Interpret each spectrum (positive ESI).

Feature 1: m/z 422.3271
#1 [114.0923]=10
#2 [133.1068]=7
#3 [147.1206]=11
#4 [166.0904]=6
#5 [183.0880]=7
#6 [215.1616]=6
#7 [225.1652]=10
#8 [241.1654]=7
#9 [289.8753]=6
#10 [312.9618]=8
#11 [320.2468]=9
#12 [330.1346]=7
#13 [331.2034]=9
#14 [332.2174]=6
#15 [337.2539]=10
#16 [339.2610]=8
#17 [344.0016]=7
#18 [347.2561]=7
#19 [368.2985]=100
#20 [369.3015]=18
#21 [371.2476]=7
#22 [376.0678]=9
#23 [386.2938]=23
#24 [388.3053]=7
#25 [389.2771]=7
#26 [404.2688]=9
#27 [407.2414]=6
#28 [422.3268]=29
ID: Ion formula probably C25H44NO4+. RT = 4.3 min

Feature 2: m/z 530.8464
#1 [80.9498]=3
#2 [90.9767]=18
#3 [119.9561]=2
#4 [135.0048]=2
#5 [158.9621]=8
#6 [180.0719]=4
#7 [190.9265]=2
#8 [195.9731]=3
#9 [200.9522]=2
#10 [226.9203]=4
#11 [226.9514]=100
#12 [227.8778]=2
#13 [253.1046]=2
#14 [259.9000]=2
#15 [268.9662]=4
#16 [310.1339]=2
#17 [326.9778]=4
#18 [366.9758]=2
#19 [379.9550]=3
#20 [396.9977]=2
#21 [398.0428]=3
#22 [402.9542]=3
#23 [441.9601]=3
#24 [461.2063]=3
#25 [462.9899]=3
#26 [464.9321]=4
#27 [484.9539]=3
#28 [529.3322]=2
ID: Reads as inorganic or metal-containing ion. RT = 10.5 min

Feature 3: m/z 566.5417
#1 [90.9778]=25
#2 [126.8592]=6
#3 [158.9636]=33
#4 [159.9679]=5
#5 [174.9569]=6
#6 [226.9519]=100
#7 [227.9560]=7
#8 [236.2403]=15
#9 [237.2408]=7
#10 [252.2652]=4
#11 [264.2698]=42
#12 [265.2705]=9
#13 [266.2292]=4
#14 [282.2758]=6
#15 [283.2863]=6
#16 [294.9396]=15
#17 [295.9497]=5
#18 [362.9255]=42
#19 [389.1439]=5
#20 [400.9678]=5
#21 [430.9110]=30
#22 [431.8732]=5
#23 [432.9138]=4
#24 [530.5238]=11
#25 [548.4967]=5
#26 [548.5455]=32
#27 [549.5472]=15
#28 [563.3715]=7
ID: Reads as inorganic or metal-containing ion. RT = 10.5 min

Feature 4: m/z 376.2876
#1 [82.9451]=4
#2 [103.0581]=5
#3 [109.0991]=5
#4 [120.0813]=36 C8H10N+
#5 [121.0868]=12
#6 [136.1550]=3
#7 [144.0719]=5
#8 [144.0880]=4
#9 [146.1036]=4
#10 [166.0876]=100 C9H12NO2+
#11 [167.0892]=7
#12 [226.9799]=5
#13 [229.1403]=4
#14 [241.0945]=4
#15 [255.1906]=7
#16 [264.2870]=6
#17 [266.1010]=7
#18 [309.1997]=6
#19 [311.2039]=6
#20 [313.2106]=4
#21 [321.1563]=5
#22 [329.2548]=4
#23 [333.1960]=5
#24 [356.2595]=4
#25 [374.2401]=5
#26 [374.3004]=8
#27 [376.2907]=16
ID: Tentatively N-Tetradecanoylphenylalanine, CCCCCCCCCCCCCC(=O)NC(Cc1ccccc1)C(=O)O or a related isomer (C23H37NO3, [M+H]+). This scan alone may not settle the call. RT = 6.9 min.
Candidates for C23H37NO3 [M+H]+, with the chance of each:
  0.18 N-Tetradecanoylphenylalanine, CCCCCCCCCCCCCC(=O)NC(Cc1ccccc1)C(=O)O
  0.82 something else

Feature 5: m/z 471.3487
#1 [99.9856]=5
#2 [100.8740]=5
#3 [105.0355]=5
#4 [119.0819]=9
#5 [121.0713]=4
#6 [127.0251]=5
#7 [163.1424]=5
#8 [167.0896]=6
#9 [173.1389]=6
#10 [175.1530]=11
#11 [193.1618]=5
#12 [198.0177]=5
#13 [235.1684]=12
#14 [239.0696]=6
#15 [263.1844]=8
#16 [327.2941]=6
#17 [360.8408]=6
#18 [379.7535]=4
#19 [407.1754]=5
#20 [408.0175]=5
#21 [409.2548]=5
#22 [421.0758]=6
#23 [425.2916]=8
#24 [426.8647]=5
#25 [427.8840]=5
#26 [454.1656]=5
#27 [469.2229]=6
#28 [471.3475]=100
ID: Ion formula probably C30H47O4+. This scan alone may not settle the call. RT = 6.1 min

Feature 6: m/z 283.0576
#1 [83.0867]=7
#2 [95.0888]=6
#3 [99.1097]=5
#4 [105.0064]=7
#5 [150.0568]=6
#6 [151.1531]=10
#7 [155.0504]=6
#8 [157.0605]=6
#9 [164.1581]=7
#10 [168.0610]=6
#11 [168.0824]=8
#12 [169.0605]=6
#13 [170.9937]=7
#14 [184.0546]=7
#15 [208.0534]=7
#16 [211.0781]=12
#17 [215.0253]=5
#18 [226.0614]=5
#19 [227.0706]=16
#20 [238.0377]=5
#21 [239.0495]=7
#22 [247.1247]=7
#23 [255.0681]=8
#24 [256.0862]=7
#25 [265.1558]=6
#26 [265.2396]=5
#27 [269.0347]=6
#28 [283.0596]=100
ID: Mass differences fit CH3NO to 238.0377. Low-mass fragments fit 157.0605 C6H9N2O3+, 83.0867 C6H11+. RT = 4.8 min

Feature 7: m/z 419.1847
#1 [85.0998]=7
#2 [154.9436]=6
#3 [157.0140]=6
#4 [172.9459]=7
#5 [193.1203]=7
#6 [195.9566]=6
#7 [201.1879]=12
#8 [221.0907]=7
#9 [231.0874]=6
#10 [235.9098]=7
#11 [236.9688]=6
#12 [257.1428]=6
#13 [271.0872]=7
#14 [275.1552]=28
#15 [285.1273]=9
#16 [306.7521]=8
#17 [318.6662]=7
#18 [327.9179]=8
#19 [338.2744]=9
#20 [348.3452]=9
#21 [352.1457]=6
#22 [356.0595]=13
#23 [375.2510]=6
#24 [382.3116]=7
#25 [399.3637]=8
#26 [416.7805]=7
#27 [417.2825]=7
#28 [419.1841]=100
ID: Ion formula probably C24H28NaO5+. Another ion of the same compound would help confirm this. RT = 6.1 min

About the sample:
Sample origin: Homo sapiens
Mass spectrometer: impact
Preparation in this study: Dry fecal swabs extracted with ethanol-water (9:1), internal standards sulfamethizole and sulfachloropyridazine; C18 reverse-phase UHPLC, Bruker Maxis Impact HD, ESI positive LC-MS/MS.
Extract: ethanol-water (9:1)
Material: feces
Clinical group: healthy
Method: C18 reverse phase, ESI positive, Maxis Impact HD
Time: day 18
Title: Malawi Legume Study
Tags: Stool, metabolomics
Accession: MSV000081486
